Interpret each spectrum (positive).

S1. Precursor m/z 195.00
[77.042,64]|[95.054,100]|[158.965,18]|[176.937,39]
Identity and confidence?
Likely inorganic or metal-containing ion. This scan alone may not settle the call. Retention time: 0.7 min.

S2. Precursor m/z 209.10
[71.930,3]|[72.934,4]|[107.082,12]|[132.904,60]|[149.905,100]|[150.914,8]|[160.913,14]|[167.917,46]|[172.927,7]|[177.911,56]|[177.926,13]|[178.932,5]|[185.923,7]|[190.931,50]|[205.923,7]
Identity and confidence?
Likely inorganic or metal-containing ion. Retention time: 0.7 min.

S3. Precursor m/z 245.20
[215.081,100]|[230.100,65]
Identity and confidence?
Likely inorganic or metal-containing ion. This scan alone may not settle the call. Retention time: 0.7 min.

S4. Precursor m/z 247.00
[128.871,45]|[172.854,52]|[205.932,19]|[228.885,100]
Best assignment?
Likely inorganic or metal-containing ion. This scan alone may not settle the call. Retention time: 0.7 min.

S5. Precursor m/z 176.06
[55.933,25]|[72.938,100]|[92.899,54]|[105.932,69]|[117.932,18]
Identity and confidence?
Likely inorganic or metal-containing ion. This scan alone may not settle the call. Retention time: 0.7 min.

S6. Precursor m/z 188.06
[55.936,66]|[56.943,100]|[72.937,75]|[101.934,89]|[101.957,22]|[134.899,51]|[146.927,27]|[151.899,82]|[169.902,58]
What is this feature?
Likely inorganic or metal-containing ion. This scan alone may not settle the call. Retention time: 0.7 min.

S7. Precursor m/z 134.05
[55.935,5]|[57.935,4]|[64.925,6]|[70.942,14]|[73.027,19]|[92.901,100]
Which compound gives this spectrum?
Likely inorganic or metal-containing ion. Retention time: 0.7 min.

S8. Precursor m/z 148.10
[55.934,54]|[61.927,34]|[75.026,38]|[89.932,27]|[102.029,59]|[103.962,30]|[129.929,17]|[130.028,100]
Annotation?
Likely inorganic or metal-containing ion. This scan alone may not settle the call. Retention time: 0.7 min.

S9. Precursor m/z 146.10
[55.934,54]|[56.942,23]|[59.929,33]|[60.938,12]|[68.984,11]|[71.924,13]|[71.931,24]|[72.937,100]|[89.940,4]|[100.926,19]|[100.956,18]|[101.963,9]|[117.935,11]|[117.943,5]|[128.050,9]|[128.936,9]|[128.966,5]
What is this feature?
Likely inorganic or metal-containing ion. Retention time: 0.7 min.

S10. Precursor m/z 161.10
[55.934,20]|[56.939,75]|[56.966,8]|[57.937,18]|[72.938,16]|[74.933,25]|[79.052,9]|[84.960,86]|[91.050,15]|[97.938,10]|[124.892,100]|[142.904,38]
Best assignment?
Likely inorganic or metal-containing ion. Retention time: 0.7 min.

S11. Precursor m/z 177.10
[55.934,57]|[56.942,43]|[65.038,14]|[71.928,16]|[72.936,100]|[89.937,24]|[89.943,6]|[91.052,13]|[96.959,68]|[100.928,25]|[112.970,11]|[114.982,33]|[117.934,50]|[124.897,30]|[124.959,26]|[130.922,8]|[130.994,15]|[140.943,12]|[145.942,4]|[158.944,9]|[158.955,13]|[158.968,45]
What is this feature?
Likely inorganic or metal-containing ion. This scan alone may not settle the call. Retention time: 0.7 min.

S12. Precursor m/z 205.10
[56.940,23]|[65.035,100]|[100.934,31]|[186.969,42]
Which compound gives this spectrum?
Likely inorganic or metal-containing ion. This scan alone may not settle the call. Retention time: 0.7 min.

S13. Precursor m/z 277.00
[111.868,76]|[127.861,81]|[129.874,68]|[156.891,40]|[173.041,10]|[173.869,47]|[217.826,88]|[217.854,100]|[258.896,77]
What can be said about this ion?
Likely inorganic or metal-containing ion. This scan alone may not settle the call. Retention time: 0.7 min.

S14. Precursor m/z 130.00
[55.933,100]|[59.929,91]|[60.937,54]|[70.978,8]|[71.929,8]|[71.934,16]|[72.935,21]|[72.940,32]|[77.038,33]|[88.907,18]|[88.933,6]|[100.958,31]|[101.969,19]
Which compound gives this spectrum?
Likely inorganic or metal-containing ion. Retention time: 0.7 min.

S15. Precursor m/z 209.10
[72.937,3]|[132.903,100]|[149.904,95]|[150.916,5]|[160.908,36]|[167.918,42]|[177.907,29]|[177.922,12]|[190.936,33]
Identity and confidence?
Likely inorganic or metal-containing ion. Retention time: 0.7 min.

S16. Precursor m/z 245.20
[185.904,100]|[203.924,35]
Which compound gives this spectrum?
Likely inorganic or metal-containing ion. This scan alone may not settle the call. Retention time: 0.7 min.

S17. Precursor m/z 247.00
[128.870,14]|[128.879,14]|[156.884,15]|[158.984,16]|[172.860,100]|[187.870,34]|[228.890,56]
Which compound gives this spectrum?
Likely inorganic or metal-containing ion. Retention time: 0.7 min.

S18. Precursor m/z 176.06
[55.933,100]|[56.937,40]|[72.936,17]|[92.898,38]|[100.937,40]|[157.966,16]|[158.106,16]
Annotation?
Likely inorganic or metal-containing ion. Retention time: 0.7 min.

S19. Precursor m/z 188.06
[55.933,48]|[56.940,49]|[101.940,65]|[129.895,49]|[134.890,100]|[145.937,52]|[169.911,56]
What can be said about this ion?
Likely inorganic or metal-containing ion. This scan alone may not settle the call. Retention time: 0.7 min.

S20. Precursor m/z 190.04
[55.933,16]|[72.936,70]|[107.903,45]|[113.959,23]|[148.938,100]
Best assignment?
Likely inorganic or metal-containing ion. This scan alone may not settle the call. Retention time: 0.7 min.

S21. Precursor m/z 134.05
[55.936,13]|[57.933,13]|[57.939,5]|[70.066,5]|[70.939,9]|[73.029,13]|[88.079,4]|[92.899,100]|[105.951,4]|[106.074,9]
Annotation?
Likely inorganic or metal-containing ion. Retention time: 0.7 min.

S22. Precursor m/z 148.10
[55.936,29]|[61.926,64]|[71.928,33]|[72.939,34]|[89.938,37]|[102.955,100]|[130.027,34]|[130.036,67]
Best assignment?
Likely inorganic or metal-containing ion. This scan alone may not settle the call. Retention time: 0.7 min.

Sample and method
Mass spectrometer: ABI Sciex 5600 TripleTOF
Run type: standard
Sample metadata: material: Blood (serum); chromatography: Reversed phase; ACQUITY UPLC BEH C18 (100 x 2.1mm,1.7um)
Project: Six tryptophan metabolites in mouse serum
